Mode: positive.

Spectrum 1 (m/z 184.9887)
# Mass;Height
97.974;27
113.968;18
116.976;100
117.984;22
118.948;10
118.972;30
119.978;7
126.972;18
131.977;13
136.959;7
Likely inorganic or metal-containing ion. tR 9.8 min.

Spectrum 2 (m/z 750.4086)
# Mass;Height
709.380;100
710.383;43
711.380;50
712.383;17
Tentative formulas, best first: C37H61NNaO13+ (score 0.10, explains 97%). tR 9.7 min.

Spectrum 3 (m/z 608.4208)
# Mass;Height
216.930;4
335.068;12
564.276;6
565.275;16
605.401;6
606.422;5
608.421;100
Tentative composition C36H60NNaO3P+. This ion alone may not settle the call. tR 9.3 min.

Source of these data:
Organism or sample type: Staphylococcus aureus
Instrument: maXis
Preparation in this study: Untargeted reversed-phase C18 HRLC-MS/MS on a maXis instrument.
This injection: medium: CA-MHB; method: RP-C18 untargeted HRLC-MS/MS, maXis
Data set: UCSD U01 iARM Set01 COM01 CA-MHB Metabolomics Untargeted RP-C18
Tags: UCSD U01
